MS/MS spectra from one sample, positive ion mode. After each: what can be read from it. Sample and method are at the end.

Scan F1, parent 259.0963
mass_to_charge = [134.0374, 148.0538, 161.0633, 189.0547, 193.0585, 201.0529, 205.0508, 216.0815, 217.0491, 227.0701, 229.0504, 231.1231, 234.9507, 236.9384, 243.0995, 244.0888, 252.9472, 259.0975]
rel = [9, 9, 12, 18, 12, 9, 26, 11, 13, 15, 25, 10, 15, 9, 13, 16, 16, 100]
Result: The ion is C15H15O4+. Observed at 340 s.

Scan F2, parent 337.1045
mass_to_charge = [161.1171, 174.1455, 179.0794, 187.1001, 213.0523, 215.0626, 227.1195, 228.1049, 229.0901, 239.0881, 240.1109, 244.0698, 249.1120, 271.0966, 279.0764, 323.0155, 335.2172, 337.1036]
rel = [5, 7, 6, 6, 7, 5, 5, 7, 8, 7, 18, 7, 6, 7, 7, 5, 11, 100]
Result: Best ion formula, uncertain: C18H18NaO5+. Another ion of the same compound would help confirm this. Observed at 337 s.

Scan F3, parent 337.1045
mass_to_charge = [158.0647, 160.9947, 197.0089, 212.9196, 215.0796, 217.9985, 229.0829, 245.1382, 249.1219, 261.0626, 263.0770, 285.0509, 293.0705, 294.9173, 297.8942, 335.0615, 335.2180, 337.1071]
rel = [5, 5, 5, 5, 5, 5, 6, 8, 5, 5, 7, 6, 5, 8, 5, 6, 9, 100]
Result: The ion is C18H18NaO5+. Another ion of the same compound would help confirm this. Observed at 335 s.

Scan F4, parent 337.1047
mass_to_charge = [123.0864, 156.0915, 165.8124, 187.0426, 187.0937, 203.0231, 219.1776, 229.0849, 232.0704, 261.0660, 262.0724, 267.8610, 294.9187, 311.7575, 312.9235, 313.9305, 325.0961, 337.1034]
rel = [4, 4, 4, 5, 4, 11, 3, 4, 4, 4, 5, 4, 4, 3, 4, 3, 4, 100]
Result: The ion is C18H18NaO5+. Another ion of the same compound would help confirm this. Observed at 334 s.

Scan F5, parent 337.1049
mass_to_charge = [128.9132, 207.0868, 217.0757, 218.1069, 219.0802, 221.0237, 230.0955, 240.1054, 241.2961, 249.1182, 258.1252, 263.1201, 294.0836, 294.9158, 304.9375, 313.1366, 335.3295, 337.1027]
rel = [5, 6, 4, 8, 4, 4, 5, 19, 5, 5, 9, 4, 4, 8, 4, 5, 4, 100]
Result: Best ion formula, uncertain: C18H18NaO5+. Another ion of the same compound would help confirm this. Observed at 338 s.

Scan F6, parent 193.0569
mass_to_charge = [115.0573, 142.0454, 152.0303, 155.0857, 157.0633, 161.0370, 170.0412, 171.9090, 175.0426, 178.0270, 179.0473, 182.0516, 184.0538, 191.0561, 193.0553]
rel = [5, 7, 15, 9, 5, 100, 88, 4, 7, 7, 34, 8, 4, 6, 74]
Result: Likely calcium adduct ion: CaC6H17O2S+. Observed at 330 s.

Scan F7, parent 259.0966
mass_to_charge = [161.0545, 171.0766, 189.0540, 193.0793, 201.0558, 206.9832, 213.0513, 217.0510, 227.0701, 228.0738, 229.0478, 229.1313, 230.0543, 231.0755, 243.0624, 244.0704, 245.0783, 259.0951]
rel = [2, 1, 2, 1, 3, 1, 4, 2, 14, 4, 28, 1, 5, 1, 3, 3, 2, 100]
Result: The ion is C15H15O4+. This scan alone may not settle the call. Observed at 345 s.
Possible structures for C15H14O4 [M+H]+ (probability): Alloxanthoxyletin, COc1cc2oc(=O)ccc2c2c1C=CC(C)(C)O2: 14% | Xanthoxyletin, COc1c2c(cc3oc(=O)ccc13)OC(C)(C)C=C2: 5% | 5-Methoxyseselin, COc1cc2c(c3oc(=O)ccc13)C=CC(C)(C)O2: 4% | 4-methoxy-8,8-dimethylpyrano[2,3-f]chromen-2-one, COc1cc(=O)oc2c3c(ccc12)OC(C)(C)C=C3: 4% | something else: 73%
Fragment ions: m/z 259.0951 precursor | m/z 245.0783 C14H13O4+ (loss of CH2) | m/z 229.0478 C13H9O4+ (loss of C2H6) | m/z 227.0701 C14H11O3+ (loss of CH4O) | m/z 217.0510 C12H9O4+ (loss of C3H6) | m/z 201.0558 C12H9O3+ (loss of C3H6O) | m/z 189.0540 C11H9O3+ (loss of C4H6O)

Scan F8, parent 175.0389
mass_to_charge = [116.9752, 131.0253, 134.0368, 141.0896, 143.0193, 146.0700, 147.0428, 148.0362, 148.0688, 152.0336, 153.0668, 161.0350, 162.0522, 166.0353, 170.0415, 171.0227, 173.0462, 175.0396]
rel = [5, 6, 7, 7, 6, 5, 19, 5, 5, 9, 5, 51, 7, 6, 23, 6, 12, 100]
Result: The ion is C10H7O3+. This scan alone may not settle the call. Observed at 331 s.

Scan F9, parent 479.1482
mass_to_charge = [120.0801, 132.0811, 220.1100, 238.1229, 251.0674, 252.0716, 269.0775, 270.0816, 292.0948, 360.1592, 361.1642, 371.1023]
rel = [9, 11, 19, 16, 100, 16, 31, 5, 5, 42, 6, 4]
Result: The ion is C28H24NaO6+. This scan alone may not settle the call. Observed at 342 s.
Fragment ions: m/z 371.1023 C25H16NaO2+ | m/z 269.0775 C14H14NaO4+ | m/z 251.0674 C14H12NaO3+

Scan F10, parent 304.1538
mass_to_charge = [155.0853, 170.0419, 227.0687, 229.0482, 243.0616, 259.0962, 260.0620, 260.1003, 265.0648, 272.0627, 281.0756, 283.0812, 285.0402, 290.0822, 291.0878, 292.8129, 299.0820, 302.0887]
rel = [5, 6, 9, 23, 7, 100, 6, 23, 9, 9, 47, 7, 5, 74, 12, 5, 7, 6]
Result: Best ion formula, uncertain: C17H22NO4+. Much of the strong signal is not assigned to this ion. Observed at 348 s.

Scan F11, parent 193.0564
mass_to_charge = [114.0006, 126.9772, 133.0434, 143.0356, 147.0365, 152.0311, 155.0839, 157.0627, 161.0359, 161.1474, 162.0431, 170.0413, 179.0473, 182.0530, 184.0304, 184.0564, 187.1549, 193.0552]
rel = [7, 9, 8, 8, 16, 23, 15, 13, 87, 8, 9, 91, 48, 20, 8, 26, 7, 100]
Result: Likely calcium adduct ion: CaC6H17O2S+. Observed at 333 s.

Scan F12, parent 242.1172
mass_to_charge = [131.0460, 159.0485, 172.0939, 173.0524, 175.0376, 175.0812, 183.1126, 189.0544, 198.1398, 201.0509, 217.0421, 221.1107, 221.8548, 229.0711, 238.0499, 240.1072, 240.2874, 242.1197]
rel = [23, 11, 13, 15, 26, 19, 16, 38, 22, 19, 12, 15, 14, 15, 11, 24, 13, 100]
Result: The ion is C15H16NO2+. This scan alone may not settle the call. Much of the strong signal is not assigned to this ion. Observed at 337 s.

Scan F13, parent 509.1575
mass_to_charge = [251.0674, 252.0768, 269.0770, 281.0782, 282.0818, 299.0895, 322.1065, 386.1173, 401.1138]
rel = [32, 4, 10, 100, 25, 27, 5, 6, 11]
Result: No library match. No confident formula. Observed at 347 s.

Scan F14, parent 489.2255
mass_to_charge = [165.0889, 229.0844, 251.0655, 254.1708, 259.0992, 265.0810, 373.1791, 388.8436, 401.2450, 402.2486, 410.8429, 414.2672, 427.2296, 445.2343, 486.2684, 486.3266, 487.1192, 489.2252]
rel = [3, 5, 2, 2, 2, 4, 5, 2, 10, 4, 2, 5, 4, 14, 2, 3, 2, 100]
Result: The ion is C28H34NaO6+. This scan alone may not settle the call. Observed at 337 s.

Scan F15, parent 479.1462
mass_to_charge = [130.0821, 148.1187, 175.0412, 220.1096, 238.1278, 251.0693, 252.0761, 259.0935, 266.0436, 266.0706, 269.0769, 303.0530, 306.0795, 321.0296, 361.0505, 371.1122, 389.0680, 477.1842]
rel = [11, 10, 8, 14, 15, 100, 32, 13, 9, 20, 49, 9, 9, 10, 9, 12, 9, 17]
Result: The ion is C28H24NaO6+. This scan alone may not settle the call. Observed at 346 s.
Fragment ions: m/z 269.0769 C14H14NaO4+ | m/z 259.0935 C13H16NaO4+

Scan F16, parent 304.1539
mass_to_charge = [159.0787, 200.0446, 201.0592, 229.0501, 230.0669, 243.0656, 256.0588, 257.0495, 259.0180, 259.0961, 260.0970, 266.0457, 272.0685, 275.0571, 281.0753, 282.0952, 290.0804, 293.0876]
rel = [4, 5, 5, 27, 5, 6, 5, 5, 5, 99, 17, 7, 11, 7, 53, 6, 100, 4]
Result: Best ion formula, uncertain: C17H22NO4+. This scan alone may not settle the call. Much of the strong signal is not assigned to this ion. Observed at 347 s.

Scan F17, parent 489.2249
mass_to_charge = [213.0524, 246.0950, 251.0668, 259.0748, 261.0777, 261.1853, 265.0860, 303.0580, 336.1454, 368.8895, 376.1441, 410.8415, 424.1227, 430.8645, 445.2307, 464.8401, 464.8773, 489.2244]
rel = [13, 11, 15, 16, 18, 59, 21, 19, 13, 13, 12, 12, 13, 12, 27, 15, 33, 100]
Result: The ion is C28H34NaO6+. This scan alone may not settle the call. Observed at 340 s.

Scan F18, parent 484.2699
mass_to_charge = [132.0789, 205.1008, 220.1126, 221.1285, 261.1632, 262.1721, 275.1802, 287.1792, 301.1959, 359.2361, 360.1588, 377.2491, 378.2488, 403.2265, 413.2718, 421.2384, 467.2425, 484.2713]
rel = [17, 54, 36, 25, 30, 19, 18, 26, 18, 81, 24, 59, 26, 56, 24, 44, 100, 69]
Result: Best ion formula, uncertain: C28H38NO6+. Observed at 338 s.
Fragment ions: m/z 484.2713 precursor | m/z 467.2425 C28H35O6+ (loss of NH3) | m/z 421.2384 C27H33O4+ (loss of CH5NO2) | m/z 413.2718 C26H37O4+ (loss of C2HNO2) | m/z 403.2265 C27H31O3+ (loss of CH7NO3) | m/z 377.2491 C26H33O2+ | m/z 359.2361 C26H31O+ | m/z 301.1959 C23H25+ | m/z 287.1792 C22H23+ | m/z 275.1802 C21H23+ | m/z 261.1632 C20H21+ | m/z 220.1126 C16H14N+ | m/z 205.1008 C16H13+

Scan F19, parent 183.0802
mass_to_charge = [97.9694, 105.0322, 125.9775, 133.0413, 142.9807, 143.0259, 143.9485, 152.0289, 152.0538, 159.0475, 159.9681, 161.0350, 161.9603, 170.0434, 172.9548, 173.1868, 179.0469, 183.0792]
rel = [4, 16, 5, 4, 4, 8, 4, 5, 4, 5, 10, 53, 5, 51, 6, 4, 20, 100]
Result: The ion is C13H11O+. This scan alone may not settle the call. Much of the strong signal is not assigned to this ion. Observed at 339 s.

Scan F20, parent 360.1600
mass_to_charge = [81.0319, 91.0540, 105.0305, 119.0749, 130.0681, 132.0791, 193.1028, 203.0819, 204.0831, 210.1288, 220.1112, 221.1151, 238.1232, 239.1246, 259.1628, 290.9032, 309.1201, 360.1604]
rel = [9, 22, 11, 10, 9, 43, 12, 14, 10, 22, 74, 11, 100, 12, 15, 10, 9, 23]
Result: Tentatively (2,3-diphenylmorpholin-2-yl) benzoate, O=C(OC1(c2ccccc2)OCCNC1c1ccccc1)c1ccccc1 (C23H21NO3, [M+H]+). Observed at 335 s.
Possible structures for C23H21NO3 [M+H]+ (probability): (2,3-diphenylmorpholin-2-yl) benzoate, O=C(OC1(c2ccccc2)OCCNC1c1ccccc1)c1ccccc1: 68% | something else: 32%
Fragment ions: m/z 360.1604 precursor | m/z 238.1232 C16H16NO+ | m/z 220.1112 C16H14N+ | m/z 210.1288 C15H16N+ | m/z 193.1028 C15H13+ | m/z 91.0540 C7H7+ | m/z 81.0319 C5H5O+

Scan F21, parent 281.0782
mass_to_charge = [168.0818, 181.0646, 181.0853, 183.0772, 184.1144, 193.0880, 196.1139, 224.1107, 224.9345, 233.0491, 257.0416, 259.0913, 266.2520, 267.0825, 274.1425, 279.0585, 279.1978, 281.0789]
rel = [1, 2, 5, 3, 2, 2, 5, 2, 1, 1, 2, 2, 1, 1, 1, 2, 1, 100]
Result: Best ion formula, uncertain: C15H14NaO4+. This scan alone may not settle the call. Observed at 348 s.

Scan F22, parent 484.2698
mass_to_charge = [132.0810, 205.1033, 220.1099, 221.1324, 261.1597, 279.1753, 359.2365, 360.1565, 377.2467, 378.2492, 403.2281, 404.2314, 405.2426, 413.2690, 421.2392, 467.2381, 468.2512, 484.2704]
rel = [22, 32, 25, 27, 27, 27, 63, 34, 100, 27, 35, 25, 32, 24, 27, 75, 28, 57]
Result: Best ion formula, uncertain: C28H38NO6+. Observed at 339 s.
Fragment ions: m/z 484.2704 precursor | m/z 467.2381 C28H35O6+ (loss of NH3) | m/z 421.2392 C27H33O4+ (loss of CH5NO2) | m/z 413.2690 C26H37O4+ (loss of C2HNO2) | m/z 405.2426 C27H33O3+ (loss of CH5NO3) | m/z 403.2281 C27H31O3+ (loss of CH7NO3) | m/z 377.2467 C26H33O2+ | m/z 359.2365 C26H31O+ | m/z 279.1753 C20H23O+ | m/z 221.1324 C17H17+ | m/z 132.0810 C9H10N+

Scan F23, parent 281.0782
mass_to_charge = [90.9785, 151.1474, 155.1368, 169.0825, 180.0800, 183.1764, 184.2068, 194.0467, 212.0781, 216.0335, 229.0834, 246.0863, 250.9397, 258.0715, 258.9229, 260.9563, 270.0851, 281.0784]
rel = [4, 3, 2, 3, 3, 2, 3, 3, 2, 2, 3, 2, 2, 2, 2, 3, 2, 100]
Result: Best ion formula, uncertain: C15H14NaO4+. This scan alone may not settle the call. Observed at 346 s.

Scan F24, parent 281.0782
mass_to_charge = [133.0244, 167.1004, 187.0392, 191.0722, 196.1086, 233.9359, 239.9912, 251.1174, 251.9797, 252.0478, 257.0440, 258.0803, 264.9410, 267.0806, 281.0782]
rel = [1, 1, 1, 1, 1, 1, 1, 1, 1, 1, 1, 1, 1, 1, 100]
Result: Best ion formula, uncertain: C15H14NaO4+. This scan alone may not settle the call. Observed at 347 s.

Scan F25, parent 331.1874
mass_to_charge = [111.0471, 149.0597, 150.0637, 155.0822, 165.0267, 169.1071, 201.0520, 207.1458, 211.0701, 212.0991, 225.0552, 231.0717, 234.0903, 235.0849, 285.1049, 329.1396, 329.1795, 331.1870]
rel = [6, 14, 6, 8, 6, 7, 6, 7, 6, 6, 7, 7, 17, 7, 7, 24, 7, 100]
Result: Best ion formula, uncertain: C18H28NaO4+. Another ion of the same compound would help confirm this. Observed at 343 s.

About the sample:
Organism or sample type: Citrus sinensis
Acquired on: maXis 4G
Preparation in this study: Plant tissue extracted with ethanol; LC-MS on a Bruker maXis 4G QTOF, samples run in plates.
Run details: strain: Parson Brown; material: Roots; health: Sick; genotype: rootstock: Sour Orange; hlb disease rating: 3.5
Study: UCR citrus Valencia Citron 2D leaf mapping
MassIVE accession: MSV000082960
